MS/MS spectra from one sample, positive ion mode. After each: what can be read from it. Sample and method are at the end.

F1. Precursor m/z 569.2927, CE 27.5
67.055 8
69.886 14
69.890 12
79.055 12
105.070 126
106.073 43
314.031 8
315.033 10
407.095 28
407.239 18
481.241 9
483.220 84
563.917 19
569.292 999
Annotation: Mass differences fit C6H10O5 to 407.239. By mass alone: 105.070 C8H9+, 79.055 C6H7+. No confident formula. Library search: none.

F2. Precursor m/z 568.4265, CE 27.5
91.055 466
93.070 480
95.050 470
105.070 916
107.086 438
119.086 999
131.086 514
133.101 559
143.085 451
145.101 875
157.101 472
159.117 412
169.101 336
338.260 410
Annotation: By mass alone: 169.101 C13H13+, 159.117 C12H15+, 157.101 C12H13+, 145.101 C11H13+, 143.085 C11H11+, 133.101 C10H13+, 131.086 C10H11+, 119.086 C9H11+, 107.086 C8H11+, 105.070 C8H9+, 95.050 C6H7O+, 93.070 C7H9+, 91.055 C7H7+. No confident formula. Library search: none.

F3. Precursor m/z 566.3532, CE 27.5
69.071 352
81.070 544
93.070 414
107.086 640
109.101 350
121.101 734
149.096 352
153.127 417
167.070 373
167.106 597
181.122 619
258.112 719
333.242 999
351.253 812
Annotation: Ion formula C27H52NO11+; adduct and structure open.
Peaks:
m/z 69.071 C5H9+
m/z 81.070 C6H9+
m/z 93.070 C7H9+
m/z 107.086 C8H11+
m/z 109.101 C8H13+
m/z 121.101 C9H13+
m/z 149.096 C10H13O+
m/z 153.127 C10H17O+
m/z 167.070 C9H11O3+
m/z 167.106 C10H15O2+
m/z 181.122 C11H17O2+
m/z 258.112 C15H16NO3+

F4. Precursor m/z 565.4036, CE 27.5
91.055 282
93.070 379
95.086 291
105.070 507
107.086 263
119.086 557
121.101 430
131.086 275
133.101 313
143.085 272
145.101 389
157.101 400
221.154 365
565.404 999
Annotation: [M+H]+ of C40H52O2; a weak lead is CC(C#CC1=C(C)CC(O)CC1(C)C)=CC=CC(C)=CC=CC=C(C)C=CC=C(C)C#CC1C(C)=CC(O)CC1(C)C or something close to it. Class: Prenol lipids.
Ranked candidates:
violaxanthin, CC(C=CC=C(C)C=CC12OC1(C)CC(O)CC2(C)C)=CC=CC=C(C)C=CC=C(C)C=CC12OC1(C)CC(O)CC2(C)C as [M+H-2H2O]+, p=5%
CC(C#CC1=C(C)CC(O)CC1(C)C)=CC=CC(C)=CC=CC=C(C)C=CC=C(C)C#CC1C(C)=CC(O)CC1(C)C as [M+H]+, p=5%
none of these, p=90%
Peaks:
m/z 91.055 C7H7+
m/z 93.070 C7H9+
m/z 95.086 C7H11+
m/z 105.070 C8H9+
m/z 107.086 C8H11+
m/z 119.086 C9H11+
m/z 121.101 C9H13+
m/z 131.086 C10H11+
m/z 133.101 C10H13+
m/z 143.085 C11H11+
m/z 145.101 C11H13+
m/z 157.101 C12H13+
m/z 221.154 C14H21O2+
m/z 565.404 C40H53O2+ (precursor)

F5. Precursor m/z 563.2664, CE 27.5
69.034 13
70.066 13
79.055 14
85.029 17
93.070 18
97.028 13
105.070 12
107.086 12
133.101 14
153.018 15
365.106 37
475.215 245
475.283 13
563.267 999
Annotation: By mass alone: 133.101 C10H13+, 97.028 C5H5O2+, 93.070 C7H9+, 85.029 C4H5O2+, 79.055 C6H7+, 70.066 C4H8N+. No confident formula. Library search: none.

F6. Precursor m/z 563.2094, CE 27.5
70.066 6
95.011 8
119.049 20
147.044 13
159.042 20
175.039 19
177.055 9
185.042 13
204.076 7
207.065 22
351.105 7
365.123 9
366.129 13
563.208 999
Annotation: No confident formula. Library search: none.

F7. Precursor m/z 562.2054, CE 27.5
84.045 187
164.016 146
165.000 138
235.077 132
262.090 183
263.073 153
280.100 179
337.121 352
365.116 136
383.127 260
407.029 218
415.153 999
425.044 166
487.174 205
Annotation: Mass differences fit C2H5NO2 to 487.174. By mass alone: 84.045 C4H6NO+. No confident formula. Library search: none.

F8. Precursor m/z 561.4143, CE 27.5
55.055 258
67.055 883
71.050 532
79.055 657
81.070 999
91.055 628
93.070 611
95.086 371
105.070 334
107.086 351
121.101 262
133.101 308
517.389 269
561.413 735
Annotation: Tentative composition C34H57O6+.
Peaks:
m/z 55.055 C4H7+
m/z 67.055 C5H7+
m/z 71.050 C4H7O+
m/z 79.055 C6H7+
m/z 81.070 C6H9+
m/z 91.055 C7H7+
m/z 93.070 C7H9+
m/z 95.086 C7H11+
m/z 105.070 C8H9+
m/z 107.086 C8H11+
m/z 121.101 C9H13+
m/z 133.101 C10H13+
m/z 517.389 C32H53O5+ (C2H4O lost)
m/z 561.413 C34H57O6+ (precursor)

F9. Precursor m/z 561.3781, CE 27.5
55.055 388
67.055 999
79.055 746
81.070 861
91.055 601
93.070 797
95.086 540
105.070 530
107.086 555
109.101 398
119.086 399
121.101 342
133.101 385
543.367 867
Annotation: Ion C33H53O7+, likely [M+H]+ of C33H52O7; structure open.
Peaks:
m/z 55.055 C4H7+
m/z 67.055 C5H7+
m/z 79.055 C6H7+
m/z 81.070 C6H9+
m/z 91.055 C7H7+
m/z 93.070 C7H9+
m/z 95.086 C7H11+
m/z 105.070 C8H9+
m/z 107.086 C8H11+
m/z 109.101 C8H13+
m/z 119.086 C9H11+
m/z 121.101 C9H13+
m/z 133.101 C10H13+
m/z 543.367 C33H51O6+ (H2O lost)

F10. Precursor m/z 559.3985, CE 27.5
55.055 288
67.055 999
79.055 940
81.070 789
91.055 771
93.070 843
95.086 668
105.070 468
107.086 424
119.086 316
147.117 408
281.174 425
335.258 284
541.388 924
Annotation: Tentative composition C34H55O6+.
Peaks:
m/z 55.055 C4H7+
m/z 67.055 C5H7+
m/z 79.055 C6H7+
m/z 81.070 C6H9+
m/z 91.055 C7H7+
m/z 93.070 C7H9+
m/z 95.086 C7H11+
m/z 105.070 C8H9+
m/z 107.086 C8H11+
m/z 119.086 C9H11+
m/z 147.117 C11H15+
m/z 281.174 C16H25O4+
m/z 335.258 C21H35O3+
m/z 541.388 C34H53O5+ (H2O lost)

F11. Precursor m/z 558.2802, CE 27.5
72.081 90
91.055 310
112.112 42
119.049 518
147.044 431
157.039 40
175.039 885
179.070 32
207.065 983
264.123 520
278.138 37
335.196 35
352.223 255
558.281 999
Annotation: [M+H]+ of C29H39N3O8; best candidate, uncertain: N(1),N(8)-bis(sinapoyl)-spermidine, COc1cc(C=CC(=O)NCCCCNCCCNC(=O)C=Cc2cc(OC)c(O)c(OC)c2)cc(OC)c1O.
Ranked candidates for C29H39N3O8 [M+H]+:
N(1),N(8)-bis(sinapoyl)-spermidine, COc1cc(C=CC(=O)NCCCCNCCCNC(=O)C=Cc2cc(OC)c(O)c(OC)c2)cc(OC)c1O, p=51%
COc1cc(C=CC(=O)NCCCCN(CCCN)C(=O)C=Cc2cc(OC)c(O)c(OC)c2)cc(OC)c1O, p=11%
COc1cc(C=CC(=O)NCCCN(CCCCN)C(=O)C=Cc2cc(OC)c(O)c(OC)c2)cc(OC)c1O, p=9%
none of these, p=29%
Peaks:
m/z 72.081 C4H10N+
m/z 91.055 C7H7+
m/z 112.112 C7H14N+
m/z 119.049 C8H7O+
m/z 147.044 C9H7O2+
m/z 157.039 C9H5N2O+
m/z 175.039 C10H7O3+
m/z 207.065 C11H11O4+
m/z 264.123 C14H18NO4+
m/z 352.223 C18H30N3O4+
m/z 558.281 C29H40N3O8+ (precursor)

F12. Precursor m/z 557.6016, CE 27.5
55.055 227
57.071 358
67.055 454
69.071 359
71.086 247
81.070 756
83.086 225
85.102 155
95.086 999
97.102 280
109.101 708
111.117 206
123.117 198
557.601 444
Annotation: Tentative composition C40H77+.
Peaks:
m/z 55.055 C4H7+
m/z 57.071 C4H9+
m/z 67.055 C5H7+
m/z 69.071 C5H9+
m/z 71.086 C5H11+
m/z 81.070 C6H9+
m/z 83.086 C6H11+
m/z 85.102 C6H13+
m/z 95.086 C7H11+
m/z 97.102 C7H13+
m/z 109.101 C8H13+
m/z 111.117 C8H15+
m/z 123.117 C9H15+
m/z 557.601 C40H77+ (precursor)

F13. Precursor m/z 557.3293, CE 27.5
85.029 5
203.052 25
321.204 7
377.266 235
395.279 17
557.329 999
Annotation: Tentative composition C27H50NaO10+.
Peaks:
m/z 203.052 C6H12NaO6+
m/z 377.266 C21H38NaO4+
m/z 395.279 C23H39O5+
m/z 557.329 C27H50NaO10+ (precursor)

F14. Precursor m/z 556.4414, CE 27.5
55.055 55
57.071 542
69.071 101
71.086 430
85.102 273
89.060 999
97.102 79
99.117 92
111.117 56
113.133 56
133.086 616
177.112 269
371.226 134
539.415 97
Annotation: [M+NH4]+ of C28H58O9; probably Octaethylene glycol monododecyl ether, CCCCCCCCCCCCOCCOCCOCCOCCOCCOCCOCCOCCO or a near isomer.
Ranked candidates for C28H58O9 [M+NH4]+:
Octaethylene glycol monododecyl ether, CCCCCCCCCCCCOCCOCCOCCOCCOCCOCCOCCOCCO, p=73%
none of these, p=27%
Peaks:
m/z 55.055 C4H7+
m/z 57.071 C4H9+
m/z 69.071 C5H9+
m/z 71.086 C5H11+
m/z 85.102 C6H13+
m/z 89.060 C4H9O2+
m/z 97.102 C7H13+
m/z 99.117 C7H15+
m/z 111.117 C8H15+
m/z 113.133 C8H17+
m/z 133.086 C6H13O3+
m/z 177.112 C8H17O4+
m/z 539.415 C28H59O9+ (NH3 lost)

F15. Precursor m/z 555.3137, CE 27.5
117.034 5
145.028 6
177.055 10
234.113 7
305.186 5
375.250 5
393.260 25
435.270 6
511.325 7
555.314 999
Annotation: Mass differences fit CO2 to 511.325, C6H10O5 to 393.260, C6H12O6 to 375.250. No confident formula. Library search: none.

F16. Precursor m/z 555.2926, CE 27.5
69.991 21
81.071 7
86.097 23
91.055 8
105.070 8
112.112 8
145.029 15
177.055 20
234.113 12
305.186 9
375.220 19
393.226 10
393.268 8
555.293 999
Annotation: By mass alone: 112.112 C7H14N+, 105.070 C8H9+, 91.055 C7H7+. No confident formula. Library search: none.

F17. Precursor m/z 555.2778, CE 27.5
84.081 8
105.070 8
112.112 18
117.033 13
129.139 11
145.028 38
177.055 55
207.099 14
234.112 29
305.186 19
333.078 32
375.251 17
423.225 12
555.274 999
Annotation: By mass alone: 129.139 C7H17N2+, 112.112 C7H14N+, 105.070 C8H9+, 84.081 C5H10N+. No confident formula. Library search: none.

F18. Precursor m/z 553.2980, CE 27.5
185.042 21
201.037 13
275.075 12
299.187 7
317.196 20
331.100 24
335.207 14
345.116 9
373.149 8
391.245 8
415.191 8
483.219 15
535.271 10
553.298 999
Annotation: Tentatively the lipid MGMG 18:3;O (C27H46O10, [M+Na]+).
Peaks:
m/z 185.042 C6H10NaO5+
m/z 201.037 C6H10NaO6+
m/z 317.196 C16H29O6+
m/z 331.100 C12H20NaO9+
m/z 335.207 C16H31O7+
m/z 345.116 C13H22NaO9+
m/z 373.149 C17H25O9+
m/z 391.245 C21H36NaO5+
m/z 483.219 C22H36NaO10+ (C5H10 lost)
m/z 553.298 C27H46NaO10+ (precursor)

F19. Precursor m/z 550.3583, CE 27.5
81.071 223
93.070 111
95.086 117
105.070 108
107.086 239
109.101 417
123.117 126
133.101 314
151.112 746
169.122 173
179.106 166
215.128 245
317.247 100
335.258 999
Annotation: By mass alone: 169.122 C10H17O2+, 151.112 C10H15O+, 133.101 C10H13+, 123.117 C9H15+, 109.101 C8H13+, 107.086 C8H11+, 105.070 C8H9+, 95.086 C7H11+, 93.070 C7H9+. No confident formula. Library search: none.

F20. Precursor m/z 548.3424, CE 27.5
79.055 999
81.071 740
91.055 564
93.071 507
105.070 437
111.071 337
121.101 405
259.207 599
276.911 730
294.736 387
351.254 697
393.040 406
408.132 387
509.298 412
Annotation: Tentative composition C27H50NO10+.
Peaks:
m/z 79.055 C6H7+
m/z 81.071 C6H9+
m/z 91.055 C7H7+
m/z 93.071 C7H9+
m/z 105.070 C8H9+
m/z 121.101 C9H13+
m/z 259.207 C18H27O+
m/z 351.254 C21H35O4+

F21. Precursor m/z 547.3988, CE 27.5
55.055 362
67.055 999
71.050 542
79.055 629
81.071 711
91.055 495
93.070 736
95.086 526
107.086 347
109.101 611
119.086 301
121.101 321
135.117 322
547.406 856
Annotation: By mass alone: 135.117 C10H15+, 121.101 C9H13+, 119.086 C9H11+, 109.101 C8H13+, 107.086 C8H11+, 95.086 C7H11+, 93.070 C7H9+, 91.055 C7H7+. No confident formula. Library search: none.

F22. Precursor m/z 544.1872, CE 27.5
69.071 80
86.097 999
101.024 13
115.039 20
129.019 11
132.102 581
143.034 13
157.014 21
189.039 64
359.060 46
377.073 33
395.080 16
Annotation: By mass alone: 132.102 C6H14NO2+, 86.097 C5H12N+. Tentative formulas, best first: C28H31N3NaO5S+ (score 0.17, explains 92%). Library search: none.

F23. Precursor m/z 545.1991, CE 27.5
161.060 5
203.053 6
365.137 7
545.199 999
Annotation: Ion C26H34NaO11+, likely [M+Na]+ of C26H34O11; structure open.
Peaks:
m/z 161.060 C10H9O2+
m/z 203.053 C6H12NaO6+
m/z 365.137 C20H22NaO5+
m/z 545.199 C26H34NaO11+ (precursor)

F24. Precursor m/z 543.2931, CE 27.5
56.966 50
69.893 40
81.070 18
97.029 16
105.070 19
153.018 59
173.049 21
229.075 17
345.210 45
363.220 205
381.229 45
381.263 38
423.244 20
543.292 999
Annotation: By mass alone: 105.070 C8H9+, 97.029 C5H5O2+, 81.070 C6H9+. No confident formula. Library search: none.

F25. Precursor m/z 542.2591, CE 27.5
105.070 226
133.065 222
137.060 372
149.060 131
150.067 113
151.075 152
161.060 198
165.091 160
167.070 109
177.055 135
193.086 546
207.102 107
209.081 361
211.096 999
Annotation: Ion C26H40NO11+, likely [M+NH4]+ of C26H36O11; structure open.
Ranked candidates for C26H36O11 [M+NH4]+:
Secoisolariciresinol monoglucoside, COc1cc(CC(CO)C(COC2OC(CO)C(O)C(O)C2O)Cc2ccc(O)c(OC)c2)ccc1O, p=21%
COc1cc(CC(CO)C(CO)Cc2ccc(OC3OC(CO)C(O)C(O)C3O)c(OC)c2)ccc1O, p=5%
COc1cc(C(O)C(CO)Oc2ccc(CCCOC3OC(C)C(O)C(O)C3O)cc2)cc(OC)c1O, p=4%
none of these, p=70%
Peaks:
m/z 105.070 C8H9+
m/z 133.065 C9H9O+
m/z 137.060 C8H9O2+
m/z 149.060 C9H9O2+
m/z 150.067 C9H10O2+•
m/z 151.075 C9H11O2+
m/z 161.060 C10H9O2+
m/z 165.091 C10H13O2+
m/z 167.070 C9H11O3+
m/z 177.055 C10H9O3+
m/z 193.086 C11H13O3+
m/z 207.102 C12H15O3+
m/z 209.081 C11H13O4+
m/z 211.096 C11H15O4+

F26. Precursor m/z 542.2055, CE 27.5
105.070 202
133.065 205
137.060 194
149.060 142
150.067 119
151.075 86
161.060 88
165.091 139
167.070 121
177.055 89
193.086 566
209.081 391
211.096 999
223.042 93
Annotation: Tentative composition C25H36NO10S+.
Peaks:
m/z 105.070 C8H9+
m/z 133.065 C9H9O+
m/z 137.060 C8H9O2+
m/z 149.060 C9H9O2+
m/z 150.067 C9H10O2+•
m/z 151.075 C9H11O2+
m/z 161.060 C10H9O2+
m/z 165.091 C10H13O2+
m/z 167.070 C9H11O3+
m/z 177.055 C10H9O3+
m/z 193.086 C11H13O3+
m/z 209.081 C11H13O4+
m/z 211.096 C11H15O4+
m/z 223.042 C11H11O3S+

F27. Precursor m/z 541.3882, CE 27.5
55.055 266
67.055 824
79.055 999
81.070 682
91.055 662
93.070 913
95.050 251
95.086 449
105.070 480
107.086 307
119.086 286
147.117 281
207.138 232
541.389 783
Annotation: Tentative composition C34H53O5+.
Peaks:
m/z 55.055 C4H7+
m/z 67.055 C5H7+
m/z 79.055 C6H7+
m/z 81.070 C6H9+
m/z 91.055 C7H7+
m/z 93.070 C7H9+
m/z 95.050 C6H7O+
m/z 95.086 C7H11+
m/z 105.070 C8H9+
m/z 107.086 C8H11+
m/z 119.086 C9H11+
m/z 147.117 C11H15+
m/z 207.138 C13H19O2+
m/z 541.389 C34H53O5+ (precursor)

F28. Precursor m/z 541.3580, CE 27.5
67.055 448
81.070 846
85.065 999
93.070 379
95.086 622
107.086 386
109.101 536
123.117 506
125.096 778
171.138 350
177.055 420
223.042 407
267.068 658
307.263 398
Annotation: By mass alone: 171.138 C10H19O2+, 125.096 C8H13O+, 123.117 C9H15+, 109.101 C8H13+, 107.086 C8H11+, 95.086 C7H11+, 93.070 C7H9+, 85.065 C5H9O+, 81.070 C6H9+. No confident formula. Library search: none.

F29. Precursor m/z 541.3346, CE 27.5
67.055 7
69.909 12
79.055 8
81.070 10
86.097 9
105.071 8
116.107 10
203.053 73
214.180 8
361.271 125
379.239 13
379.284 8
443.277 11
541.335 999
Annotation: Tentative composition C27H50NaO9+.
Peaks:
m/z 67.055 C5H7+
m/z 79.055 C6H7+
m/z 81.070 C6H9+
m/z 105.071 C8H9+
m/z 203.053 C6H12NaO6+
m/z 361.271 C21H38NaO3+
m/z 379.284 C23H39O4+
m/z 541.335 C27H50NaO9+ (precursor)
